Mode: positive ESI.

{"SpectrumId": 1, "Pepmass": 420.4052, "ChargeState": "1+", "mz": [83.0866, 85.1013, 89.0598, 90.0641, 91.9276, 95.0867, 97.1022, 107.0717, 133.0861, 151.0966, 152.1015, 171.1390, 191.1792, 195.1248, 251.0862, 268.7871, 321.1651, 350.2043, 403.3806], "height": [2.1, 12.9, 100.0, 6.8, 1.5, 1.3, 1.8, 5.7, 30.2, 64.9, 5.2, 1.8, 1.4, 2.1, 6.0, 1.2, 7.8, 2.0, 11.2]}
Tentatively 2-[2-(2-octadecoxyethoxy)ethoxy]ethanol, CCCCCCCCCCCCCCCCCCOCCOCCOCCO or a related isomer (C24H50O4, [M+NH4]+). Class: Organooxygen compounds. Confidence 0.65. RT 6.3 min.
Structure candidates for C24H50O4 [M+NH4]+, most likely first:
2-[2-(2-octadecoxyethoxy)ethoxy]ethanol, CCCCCCCCCCCCCCCCCCOCCOCCOCCO: 0.65
CC(C)CCCCCCCCCCCCCCCOCCOCCOCCO (in silico): 0.03
something else: 0.32
Annotated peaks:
m/z 151.0966 C6H15O4+
m/z 85.1013 C6H13+

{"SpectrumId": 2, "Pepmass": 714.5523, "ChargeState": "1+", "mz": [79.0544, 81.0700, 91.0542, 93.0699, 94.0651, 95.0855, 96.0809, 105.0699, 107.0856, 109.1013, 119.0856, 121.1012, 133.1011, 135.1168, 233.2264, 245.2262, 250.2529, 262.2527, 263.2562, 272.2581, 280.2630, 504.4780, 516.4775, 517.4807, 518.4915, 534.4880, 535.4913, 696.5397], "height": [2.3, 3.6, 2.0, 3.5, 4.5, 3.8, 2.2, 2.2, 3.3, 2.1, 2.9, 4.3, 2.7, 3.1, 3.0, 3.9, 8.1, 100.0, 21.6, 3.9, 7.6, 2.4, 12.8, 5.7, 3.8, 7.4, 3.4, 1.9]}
A weak lead: HexCer 34:2;O3, C40H75NO9, [M+H]+. Confidence 0.52. RT 6.3 min.
Annotated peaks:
m/z 534.4880 C34H64NO3+
m/z 516.4775 C34H62NO2+
m/z 280.2630 C18H34NO+
m/z 262.2527 C18H32N+
m/z 250.2529 C17H32N+
m/z 121.1012 C9H13+
m/z 94.0651 C6H8N+

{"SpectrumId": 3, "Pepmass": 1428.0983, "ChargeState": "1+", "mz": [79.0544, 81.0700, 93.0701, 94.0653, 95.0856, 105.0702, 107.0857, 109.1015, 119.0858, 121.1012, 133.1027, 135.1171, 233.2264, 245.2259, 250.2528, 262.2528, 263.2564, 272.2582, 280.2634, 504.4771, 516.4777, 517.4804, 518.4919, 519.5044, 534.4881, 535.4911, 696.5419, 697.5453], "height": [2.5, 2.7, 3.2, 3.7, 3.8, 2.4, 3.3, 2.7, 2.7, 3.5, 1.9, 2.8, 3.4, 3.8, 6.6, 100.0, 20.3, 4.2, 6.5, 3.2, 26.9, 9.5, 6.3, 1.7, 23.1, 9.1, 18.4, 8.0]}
A weak lead: HexCer 34:2;O3, C40H75NO9, [2M+H]+. This ion alone may not settle the call. Confidence 0.89. RT 6.3 min.
Annotated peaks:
m/z 518.4919 C34H64NO2+
m/z 516.4777 C34H62NO2+
m/z 280.2634 C18H34NO+
m/z 272.2582 C16H34NO2+
m/z 262.2528 C18H32N+
m/z 250.2528 C17H32N+

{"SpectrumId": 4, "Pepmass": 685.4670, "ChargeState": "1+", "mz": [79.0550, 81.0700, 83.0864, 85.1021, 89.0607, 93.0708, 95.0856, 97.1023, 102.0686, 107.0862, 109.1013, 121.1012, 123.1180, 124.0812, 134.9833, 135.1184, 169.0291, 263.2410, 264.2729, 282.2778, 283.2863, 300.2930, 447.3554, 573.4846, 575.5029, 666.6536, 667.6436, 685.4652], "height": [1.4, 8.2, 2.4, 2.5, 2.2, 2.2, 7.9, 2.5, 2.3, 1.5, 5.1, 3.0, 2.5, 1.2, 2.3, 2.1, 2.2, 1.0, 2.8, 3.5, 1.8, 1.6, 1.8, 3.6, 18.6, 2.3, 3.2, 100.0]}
Tentative composition C41H65O8+. This ion alone may not settle the call. RT 6.3 min.

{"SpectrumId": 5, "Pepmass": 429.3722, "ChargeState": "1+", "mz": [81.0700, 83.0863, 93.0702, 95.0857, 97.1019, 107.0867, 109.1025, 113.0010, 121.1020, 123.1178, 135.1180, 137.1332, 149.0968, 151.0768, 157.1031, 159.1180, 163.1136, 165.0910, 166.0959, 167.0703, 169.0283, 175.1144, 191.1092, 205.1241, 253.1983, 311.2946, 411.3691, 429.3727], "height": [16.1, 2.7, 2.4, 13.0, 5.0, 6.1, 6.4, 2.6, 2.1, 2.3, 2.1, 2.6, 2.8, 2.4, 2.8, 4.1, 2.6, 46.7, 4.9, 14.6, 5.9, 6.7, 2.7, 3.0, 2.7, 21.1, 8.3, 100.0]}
Tentative composition C29H49O2+. Confidence 0.88. RT 6.4 min.
Annotated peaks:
m/z 429.3727 C29H49O2+ (precursor)
m/z 311.2946 C20H39O2+
m/z 165.0910 C10H13O2+
m/z 149.0968 C10H13O+
m/z 137.1332 C10H17+
m/z 123.1178 C9H15+
m/z 121.1020 C9H13+
m/z 97.1019 C7H13+
m/z 95.0857 C7H11+
m/z 93.0702 C7H9+
m/z 83.0863 C6H11+
m/z 81.0700 C6H9+

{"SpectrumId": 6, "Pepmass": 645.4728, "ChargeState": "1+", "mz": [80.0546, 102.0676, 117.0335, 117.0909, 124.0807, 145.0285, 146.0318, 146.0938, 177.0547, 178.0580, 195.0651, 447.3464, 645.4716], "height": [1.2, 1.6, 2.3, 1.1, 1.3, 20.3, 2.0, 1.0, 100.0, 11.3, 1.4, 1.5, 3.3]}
Tentative composition C39H65O7+. Confidence 0.87. RT 6.4 min.
Annotated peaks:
m/z 645.4716 C39H65O7+ (precursor)
m/z 177.0547 C10H9O3+
m/z 145.0285 C9H5O2+

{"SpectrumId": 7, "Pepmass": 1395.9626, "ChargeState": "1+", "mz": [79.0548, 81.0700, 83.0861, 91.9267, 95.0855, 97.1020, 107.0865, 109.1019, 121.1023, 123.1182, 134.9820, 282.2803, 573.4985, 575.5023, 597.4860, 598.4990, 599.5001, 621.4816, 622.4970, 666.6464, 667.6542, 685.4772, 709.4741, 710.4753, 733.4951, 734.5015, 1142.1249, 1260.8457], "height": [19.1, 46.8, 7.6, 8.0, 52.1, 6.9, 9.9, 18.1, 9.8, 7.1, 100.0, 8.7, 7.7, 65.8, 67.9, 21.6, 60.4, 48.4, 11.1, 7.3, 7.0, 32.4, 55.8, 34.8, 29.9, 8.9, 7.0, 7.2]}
The ion is C76H142NaO16P2+. This ion alone may not settle the call. Much of the strong signal is not assigned to this ion. RT 6.4 min.

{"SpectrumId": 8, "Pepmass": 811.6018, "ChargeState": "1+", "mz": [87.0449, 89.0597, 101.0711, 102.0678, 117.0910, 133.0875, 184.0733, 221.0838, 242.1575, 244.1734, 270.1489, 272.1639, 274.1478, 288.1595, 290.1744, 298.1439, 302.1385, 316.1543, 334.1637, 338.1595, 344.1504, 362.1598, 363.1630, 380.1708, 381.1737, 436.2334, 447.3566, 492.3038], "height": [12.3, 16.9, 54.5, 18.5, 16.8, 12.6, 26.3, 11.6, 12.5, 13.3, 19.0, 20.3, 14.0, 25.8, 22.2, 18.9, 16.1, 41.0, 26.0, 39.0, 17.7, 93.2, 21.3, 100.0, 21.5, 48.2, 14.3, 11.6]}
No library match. No confident formula. Small ions: 101.0711 C4H9N2O+, 89.0597 C4H9O2+, 87.0449 C4H7O2+. RT 6.4 min.

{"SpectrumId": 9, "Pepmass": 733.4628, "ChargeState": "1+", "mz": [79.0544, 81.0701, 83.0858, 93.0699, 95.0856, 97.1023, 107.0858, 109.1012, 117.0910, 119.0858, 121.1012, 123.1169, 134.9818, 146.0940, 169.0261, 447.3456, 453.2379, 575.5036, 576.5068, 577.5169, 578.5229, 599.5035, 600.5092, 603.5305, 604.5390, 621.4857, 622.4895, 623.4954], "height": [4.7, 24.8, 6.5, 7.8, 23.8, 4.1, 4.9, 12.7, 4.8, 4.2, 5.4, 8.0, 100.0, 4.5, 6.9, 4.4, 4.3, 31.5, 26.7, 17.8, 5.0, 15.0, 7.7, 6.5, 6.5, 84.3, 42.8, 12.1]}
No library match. No confident formula. Small ions: 123.1169 C9H15+, 121.1012 C9H13+, 109.1012 C8H13+, 95.0856 C7H11+, 93.0699 C7H9+, 83.0858 C6H11+, 81.0701 C6H9+. RT 6.4 min.

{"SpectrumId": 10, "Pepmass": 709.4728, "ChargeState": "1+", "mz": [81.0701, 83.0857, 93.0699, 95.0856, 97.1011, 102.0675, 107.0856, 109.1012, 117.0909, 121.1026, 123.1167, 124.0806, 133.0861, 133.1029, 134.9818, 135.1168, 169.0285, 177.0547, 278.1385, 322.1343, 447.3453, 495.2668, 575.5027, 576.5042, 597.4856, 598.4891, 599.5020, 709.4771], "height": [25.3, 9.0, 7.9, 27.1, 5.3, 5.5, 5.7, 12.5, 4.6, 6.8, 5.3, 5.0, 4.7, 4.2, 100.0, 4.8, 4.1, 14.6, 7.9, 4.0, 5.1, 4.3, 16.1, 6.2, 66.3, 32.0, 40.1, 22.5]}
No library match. No confident formula. Small ions: 123.1167 C9H15+, 109.1012 C8H13+, 107.0856 C8H11+, 97.1011 C7H13+, 95.0856 C7H11+, 93.0699 C7H9+, 83.0857 C6H11+, 81.0701 C6H9+. RT 6.4 min.

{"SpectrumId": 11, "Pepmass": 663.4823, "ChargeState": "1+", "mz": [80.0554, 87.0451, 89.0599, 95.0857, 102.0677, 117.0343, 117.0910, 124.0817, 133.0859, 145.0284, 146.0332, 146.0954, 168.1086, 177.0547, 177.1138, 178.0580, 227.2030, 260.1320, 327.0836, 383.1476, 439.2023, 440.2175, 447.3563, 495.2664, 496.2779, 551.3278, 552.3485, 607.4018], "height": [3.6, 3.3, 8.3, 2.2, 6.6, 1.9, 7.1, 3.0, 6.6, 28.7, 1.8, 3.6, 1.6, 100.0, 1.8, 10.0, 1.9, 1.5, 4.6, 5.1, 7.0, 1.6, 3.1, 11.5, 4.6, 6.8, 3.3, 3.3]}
Likely formula C39H66O8 ([M+H]+, ion C39H67O8+). Class: Cinnamic acids and derivatives. This scan alone may not settle the call. Confidence 0.91. RT 6.5 min.
Structure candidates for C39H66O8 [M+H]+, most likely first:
COc1cc(C=CC(=O)OCCCCCCCCCCCCCCCCCCCCCCCCCC(=O)OCC(O)CO)ccc1O: 0.42
something else: 0.58
Annotated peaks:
m/z 177.0547 C10H9O3+
m/z 145.0284 C9H5O2+
m/z 117.0910 C6H13O2+

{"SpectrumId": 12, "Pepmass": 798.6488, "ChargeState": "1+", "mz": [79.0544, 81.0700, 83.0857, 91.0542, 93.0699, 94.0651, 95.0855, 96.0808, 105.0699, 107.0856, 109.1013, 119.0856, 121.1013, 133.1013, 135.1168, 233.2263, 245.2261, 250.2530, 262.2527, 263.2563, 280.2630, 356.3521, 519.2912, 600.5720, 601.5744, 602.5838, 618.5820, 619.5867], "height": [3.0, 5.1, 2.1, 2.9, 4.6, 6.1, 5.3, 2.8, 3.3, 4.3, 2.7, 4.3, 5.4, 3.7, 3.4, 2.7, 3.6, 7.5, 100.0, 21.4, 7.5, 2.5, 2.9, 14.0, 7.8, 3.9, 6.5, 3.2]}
A weak lead: HexCer 40:2;O3, C46H87NO9, [M+H]+. Confidence 0.51. RT 6.5 min.
Annotated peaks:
m/z 618.5820 C40H76NO3+
m/z 601.5744 C37H77O5+
m/z 600.5720 C40H74NO2+
m/z 280.2630 C18H34NO+
m/z 262.2527 C18H32N+
m/z 250.2530 C17H32N+
m/z 121.1013 C9H13+
m/z 119.0856 C9H11+
m/z 107.0856 C8H11+
m/z 95.0855 C7H11+
m/z 94.0651 C6H8N+
m/z 93.0699 C7H9+
m/z 81.0700 C6H9+

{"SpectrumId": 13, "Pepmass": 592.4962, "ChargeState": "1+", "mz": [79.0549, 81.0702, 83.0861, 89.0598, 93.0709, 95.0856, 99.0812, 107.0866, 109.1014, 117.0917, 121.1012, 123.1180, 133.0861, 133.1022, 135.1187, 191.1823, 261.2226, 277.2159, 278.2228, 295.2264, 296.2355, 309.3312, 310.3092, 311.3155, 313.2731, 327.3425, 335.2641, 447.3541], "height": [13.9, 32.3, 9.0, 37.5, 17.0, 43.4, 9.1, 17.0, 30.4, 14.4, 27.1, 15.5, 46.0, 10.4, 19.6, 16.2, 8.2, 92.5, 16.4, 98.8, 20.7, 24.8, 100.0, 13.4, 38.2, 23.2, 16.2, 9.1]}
Likely formula C36H62O5 ([M+NH4]+, ion C36H66NO5+). This scan alone may not settle the call. Confidence 0.71. RT 6.5 min.
Annotated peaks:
m/z 313.2731 C19H37O3+
m/z 295.2264 C18H31O3+
m/z 277.2159 C18H29O2+
m/z 261.2226 C18H29O+
m/z 133.1022 C10H13+
m/z 121.1012 C9H13+
m/z 117.0917 C6H13O2+
m/z 109.1014 C8H13+
m/z 107.0866 C8H11+
m/z 99.0812 C6H11O+
m/z 95.0856 C7H11+
m/z 93.0709 C7H9+
m/z 83.0861 C6H11+
m/z 81.0702 C6H9+
m/z 79.0549 C6H7+

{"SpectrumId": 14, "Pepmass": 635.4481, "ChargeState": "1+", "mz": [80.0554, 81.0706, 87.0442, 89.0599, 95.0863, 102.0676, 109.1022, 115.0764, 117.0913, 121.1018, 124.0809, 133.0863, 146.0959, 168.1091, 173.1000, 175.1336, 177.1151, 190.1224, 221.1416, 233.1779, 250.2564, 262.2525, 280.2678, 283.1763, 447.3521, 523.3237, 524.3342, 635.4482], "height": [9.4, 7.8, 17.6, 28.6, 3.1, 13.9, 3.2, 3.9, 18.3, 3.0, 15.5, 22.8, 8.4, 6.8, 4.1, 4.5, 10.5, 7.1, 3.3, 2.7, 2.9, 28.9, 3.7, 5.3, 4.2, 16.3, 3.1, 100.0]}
Likely formula C35H64O8 ([M+Na]+, ion C35H64NaO8+). This scan alone may not settle the call. Confidence 0.72. RT 6.5 min.
Annotated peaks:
m/z 635.4482 C35H64NaO8+ (precursor)
m/z 523.3237 C27H48NaO8+
m/z 283.1763 C12H27O7+
m/z 175.1336 C9H19O3+
m/z 121.1018 C9H13+
m/z 117.0913 C6H13O2+
m/z 115.0764 C6H11O2+
m/z 109.1022 C8H13+
m/z 95.0863 C7H11+
m/z 87.0442 C4H7O2+
m/z 81.0706 C6H9+

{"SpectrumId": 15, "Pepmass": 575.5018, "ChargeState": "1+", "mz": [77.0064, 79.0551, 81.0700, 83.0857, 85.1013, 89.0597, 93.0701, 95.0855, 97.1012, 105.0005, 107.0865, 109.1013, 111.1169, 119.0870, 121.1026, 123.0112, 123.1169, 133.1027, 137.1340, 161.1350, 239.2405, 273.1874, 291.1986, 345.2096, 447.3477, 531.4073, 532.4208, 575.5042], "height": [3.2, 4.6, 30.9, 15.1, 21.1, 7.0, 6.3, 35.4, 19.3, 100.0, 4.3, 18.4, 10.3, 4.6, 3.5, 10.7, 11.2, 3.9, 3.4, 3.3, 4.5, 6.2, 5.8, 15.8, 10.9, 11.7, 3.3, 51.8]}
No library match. No confident formula. Small ions: 123.1169 C9H15+, 111.1169 C8H15+, 109.1013 C8H13+, 97.1012 C7H13+, 95.0855 C7H11+, 93.0701 C7H9+, 89.0597 C4H9O2+, 85.1013 C6H13+, 83.0857 C6H11+, 81.0700 C6H9+. RT 6.6 min.

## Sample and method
Species: Zea mays
Instrument: Q-Exactive
Preparation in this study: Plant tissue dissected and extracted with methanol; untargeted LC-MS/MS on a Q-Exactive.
Material: corn plant tissue
Treatment: untreated control
Extract: methanol
Project: Corn-Bacillus Interaction V
